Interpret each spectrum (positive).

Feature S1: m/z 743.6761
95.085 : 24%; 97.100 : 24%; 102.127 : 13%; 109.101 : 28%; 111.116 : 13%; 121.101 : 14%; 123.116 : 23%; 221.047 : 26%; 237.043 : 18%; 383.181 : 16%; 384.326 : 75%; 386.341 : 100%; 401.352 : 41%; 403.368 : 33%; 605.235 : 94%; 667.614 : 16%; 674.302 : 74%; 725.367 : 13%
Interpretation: Small ions: 123.116 C9H15+, 121.101 C9H13+, 111.116 C8H15+, 109.101 C8H13+, 102.127 C6H16N+, 97.100 C7H13+, 95.085 C7H11+. No confident formula. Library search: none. Eluted at 1890 s.

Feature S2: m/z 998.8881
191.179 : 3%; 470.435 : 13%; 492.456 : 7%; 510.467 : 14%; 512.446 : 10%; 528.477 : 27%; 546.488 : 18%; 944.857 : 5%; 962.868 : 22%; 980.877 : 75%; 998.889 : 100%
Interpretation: Mass differences fit H2O to 980.877, 2 H2O to 962.868. No confident formula. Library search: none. Eluted at 1892 s.

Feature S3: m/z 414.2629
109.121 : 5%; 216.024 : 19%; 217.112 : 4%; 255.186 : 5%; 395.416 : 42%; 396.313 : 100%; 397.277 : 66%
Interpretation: Ion formula C25H36NO4+; adduct and structure open. A better scan would help confirm this. Some main peaks are unassigned, so the spectrum may be mixed. Eluted at 1897 s.

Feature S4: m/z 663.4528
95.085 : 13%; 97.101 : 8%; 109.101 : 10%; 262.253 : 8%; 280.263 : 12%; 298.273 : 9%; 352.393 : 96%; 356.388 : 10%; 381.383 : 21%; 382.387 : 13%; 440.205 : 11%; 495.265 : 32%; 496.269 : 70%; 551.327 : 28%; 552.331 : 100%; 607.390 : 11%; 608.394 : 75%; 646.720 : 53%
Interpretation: Mass differences fit C4H8 to 607.390. Main product ions: 551.327 C34H48O4P+, 495.265 C30H40O4P+, 95.085 C7H11+. Ion formula C42H64O4P+; adduct and structure open. Some main peaks are unassigned, so the spectrum may be mixed. Eluted at 1898 s.

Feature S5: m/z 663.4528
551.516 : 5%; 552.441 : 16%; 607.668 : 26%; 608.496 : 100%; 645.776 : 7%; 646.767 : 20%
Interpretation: Ion formula C42H64O4P+; adduct and structure open. A better scan would help confirm this. Some main peaks are unassigned, so the spectrum may be mixed. Eluted at 1898 s.

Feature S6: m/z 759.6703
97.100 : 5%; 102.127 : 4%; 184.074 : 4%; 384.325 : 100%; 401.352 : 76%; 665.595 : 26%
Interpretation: Small ions: 97.100 C7H13+. Candidate ion formulas, none certain: C46H87N4O4+ (78% of fragment height). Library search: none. Eluted at 1899 s.

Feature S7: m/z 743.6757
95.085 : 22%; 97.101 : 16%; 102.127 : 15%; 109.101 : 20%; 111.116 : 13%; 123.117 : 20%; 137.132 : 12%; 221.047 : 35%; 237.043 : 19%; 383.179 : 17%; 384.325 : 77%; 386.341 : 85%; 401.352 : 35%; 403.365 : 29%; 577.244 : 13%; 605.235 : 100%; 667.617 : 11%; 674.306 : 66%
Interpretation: Small ions: 137.132 C10H17+, 123.117 C9H15+, 111.116 C8H15+, 109.101 C8H13+, 102.127 C6H16N+, 97.101 C7H13+, 95.085 C7H11+. No confident formula. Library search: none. Eluted at 1899 s.

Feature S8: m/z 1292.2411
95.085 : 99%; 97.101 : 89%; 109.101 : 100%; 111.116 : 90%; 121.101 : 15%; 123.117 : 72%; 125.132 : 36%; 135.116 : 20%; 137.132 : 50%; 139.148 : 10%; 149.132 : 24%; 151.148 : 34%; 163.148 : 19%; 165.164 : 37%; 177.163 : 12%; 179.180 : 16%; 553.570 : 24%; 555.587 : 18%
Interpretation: Small ions: 165.164 C12H21+, 137.132 C10H17+, 125.132 C9H17+, 123.117 C9H15+, 111.116 C8H15+, 109.101 C8H13+, 97.101 C7H13+, 95.085 C7H11+. No confident formula. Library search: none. Eluted at 1906 s.

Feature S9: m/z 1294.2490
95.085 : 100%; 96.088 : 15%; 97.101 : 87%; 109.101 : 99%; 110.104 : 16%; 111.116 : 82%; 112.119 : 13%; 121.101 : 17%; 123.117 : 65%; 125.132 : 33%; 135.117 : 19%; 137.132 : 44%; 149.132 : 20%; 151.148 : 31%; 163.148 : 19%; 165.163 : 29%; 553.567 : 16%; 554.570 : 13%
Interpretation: Small ions: 151.148 C11H19+, 137.132 C10H17+, 125.132 C9H17+, 123.117 C9H15+, 111.116 C8H15+, 109.101 C8H13+, 97.101 C7H13+, 95.085 C7H11+. No confident formula. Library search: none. Eluted at 1907 s.

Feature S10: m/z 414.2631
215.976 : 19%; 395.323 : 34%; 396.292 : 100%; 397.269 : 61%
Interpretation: Ion formula C25H36NO4+; adduct and structure open. A better scan would help confirm this. Some main peaks are unassigned, so the spectrum may be mixed. Eluted at 1909 s.

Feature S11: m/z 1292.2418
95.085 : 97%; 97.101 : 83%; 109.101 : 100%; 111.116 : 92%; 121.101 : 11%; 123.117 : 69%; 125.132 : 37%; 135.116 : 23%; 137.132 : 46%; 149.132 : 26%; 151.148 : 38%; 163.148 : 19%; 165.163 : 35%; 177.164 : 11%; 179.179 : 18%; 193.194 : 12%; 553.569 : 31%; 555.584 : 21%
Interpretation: Small ions: 151.148 C11H19+, 137.132 C10H17+, 125.132 C9H17+, 123.117 C9H15+, 111.116 C8H15+, 109.101 C8H13+, 97.101 C7H13+, 95.085 C7H11+. No confident formula. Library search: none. Eluted at 1914 s.

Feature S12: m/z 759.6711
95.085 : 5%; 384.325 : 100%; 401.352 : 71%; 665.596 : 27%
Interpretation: Candidate ion formulas, none certain: C44H92N2O5P+ (64% of fragment height). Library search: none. Eluted at 1916 s.

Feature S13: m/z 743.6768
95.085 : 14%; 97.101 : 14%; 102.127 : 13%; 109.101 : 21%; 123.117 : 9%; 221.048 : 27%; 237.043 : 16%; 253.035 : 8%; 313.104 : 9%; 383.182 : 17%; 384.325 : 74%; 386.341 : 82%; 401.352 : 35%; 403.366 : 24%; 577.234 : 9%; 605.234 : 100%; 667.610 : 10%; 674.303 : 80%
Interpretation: Best ion formula, uncertain: C49H88N2NaO+. A better scan would help confirm this. (p = 0.78). Eluted at 1922 s.

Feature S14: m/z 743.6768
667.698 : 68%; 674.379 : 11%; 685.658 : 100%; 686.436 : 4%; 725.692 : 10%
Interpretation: Best ion formula, uncertain: C49H88N2NaO+. A better scan would help confirm this. (p = 0.80). Eluted at 1922 s.

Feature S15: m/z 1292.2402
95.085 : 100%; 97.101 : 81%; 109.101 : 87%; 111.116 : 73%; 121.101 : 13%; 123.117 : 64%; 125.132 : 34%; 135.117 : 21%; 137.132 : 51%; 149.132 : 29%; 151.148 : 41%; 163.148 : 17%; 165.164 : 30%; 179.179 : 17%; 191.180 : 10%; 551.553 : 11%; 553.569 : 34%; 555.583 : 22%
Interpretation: Small ions: 151.148 C11H19+, 137.132 C10H17+, 125.132 C9H17+, 123.117 C9H15+, 111.116 C8H15+, 109.101 C8H13+, 97.101 C7H13+, 95.085 C7H11+. No confident formula. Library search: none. Eluted at 1924 s.

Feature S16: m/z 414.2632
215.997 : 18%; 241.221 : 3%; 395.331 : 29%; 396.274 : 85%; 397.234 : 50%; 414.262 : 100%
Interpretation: Ion formula C25H36NO4+; adduct and structure open. A better scan would help confirm this. Eluted at 1926 s.

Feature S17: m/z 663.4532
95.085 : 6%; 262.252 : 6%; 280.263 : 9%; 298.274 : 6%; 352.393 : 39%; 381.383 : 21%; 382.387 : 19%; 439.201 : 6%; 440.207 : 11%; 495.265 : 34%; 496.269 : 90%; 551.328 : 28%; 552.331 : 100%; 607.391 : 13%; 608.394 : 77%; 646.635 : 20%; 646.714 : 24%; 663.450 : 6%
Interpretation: Mass differences fit C4H8 to 607.391. Fragment formulas: 607.391 C38H56O4P+, 551.328 C34H48O4P+, 495.265 C30H40O4P+. Ion formula C42H64O4P+; adduct and structure open. Eluted at 1926 s.

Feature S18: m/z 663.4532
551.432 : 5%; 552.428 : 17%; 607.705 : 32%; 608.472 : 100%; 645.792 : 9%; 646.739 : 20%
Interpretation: Ion formula C42H64O4P+; adduct and structure open. A better scan would help confirm this. Some main peaks are unassigned, so the spectrum may be mixed. Eluted at 1927 s.

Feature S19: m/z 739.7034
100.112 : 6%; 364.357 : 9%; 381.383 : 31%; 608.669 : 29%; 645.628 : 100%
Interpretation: Small ions: 100.112 C6H14N+. Candidate ion formulas, none certain: C49H91N2O2+ (83% of fragment height). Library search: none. Eluted at 1927 s.

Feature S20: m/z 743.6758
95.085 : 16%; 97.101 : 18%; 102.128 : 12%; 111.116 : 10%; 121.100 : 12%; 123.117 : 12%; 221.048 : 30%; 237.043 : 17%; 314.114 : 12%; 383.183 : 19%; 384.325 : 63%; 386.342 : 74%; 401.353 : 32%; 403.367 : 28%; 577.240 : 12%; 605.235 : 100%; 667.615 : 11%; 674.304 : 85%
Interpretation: Best ion formula, uncertain: C49H88N2NaO+. A better scan would help confirm this. (p = 0.77). Eluted at 1931 s.

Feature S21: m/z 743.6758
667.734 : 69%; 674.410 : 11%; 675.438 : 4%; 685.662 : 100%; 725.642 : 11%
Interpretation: Best ion formula, uncertain: C49H88N2NaO+. A better scan would help confirm this. (p = 0.79). Eluted at 1931 s.

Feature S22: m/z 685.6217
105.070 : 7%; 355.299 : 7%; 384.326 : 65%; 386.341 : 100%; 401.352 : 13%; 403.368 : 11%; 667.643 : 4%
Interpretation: Best ion formula, uncertain: C44H81N2O3+. (p = 0.67). Eluted at 1934 s.
Candidates for C44H80N2O3 [M+H]+, with the chance of each: CCCCCCCCCCCCCCCCCC(=O)NCc1cccc(CNC(=O)CCCCCCCCCCC(O)CCCCCC)c1 (0.15) | CCCCCCCCCCCCCCCCCC(=O)NCc1ccc(CNC(=O)CCCCCCCCCCC(O)CCCCCC)cc1 (in silico) (0.04) | something else (0.81)

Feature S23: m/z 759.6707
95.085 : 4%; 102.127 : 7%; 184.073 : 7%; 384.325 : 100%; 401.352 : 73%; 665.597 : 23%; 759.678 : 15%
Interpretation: Small ions: 102.127 C6H16N+. Candidate ion formulas, none certain: C44H92N2O5P+ (73% of fragment height). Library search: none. Eluted at 1937 s.

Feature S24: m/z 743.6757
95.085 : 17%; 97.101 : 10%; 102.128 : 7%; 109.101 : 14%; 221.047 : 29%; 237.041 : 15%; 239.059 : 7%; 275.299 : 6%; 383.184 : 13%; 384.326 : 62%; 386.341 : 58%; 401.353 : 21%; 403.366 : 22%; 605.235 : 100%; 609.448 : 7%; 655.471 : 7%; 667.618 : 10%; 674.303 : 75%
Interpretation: Best ion formula, uncertain: C49H88N2NaO+. A better scan would help confirm this. Eluted at 1940 s.

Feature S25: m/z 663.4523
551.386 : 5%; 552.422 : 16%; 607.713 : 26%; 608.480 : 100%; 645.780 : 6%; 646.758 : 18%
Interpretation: Ion formula C42H64O4P+; adduct and structure open. A better scan would help confirm this. Eluted at 1941 s.

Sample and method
Source given for the study: soil microbial community
MS platform: LTQ Orbitrap Velos Pro
Preparation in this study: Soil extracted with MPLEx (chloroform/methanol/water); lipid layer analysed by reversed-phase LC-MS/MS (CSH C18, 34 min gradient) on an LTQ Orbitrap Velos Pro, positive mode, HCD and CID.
Run details: time: 180 min after wet-up; treatment: rewetting with water to 19% gravimetric water; material: arid grassland soil; method: LC-MS/MS positive mode, reversed-phase lipidomics
Study: Influence of drought and wet-up on the soil lipidome (PNNL Soils SFA)
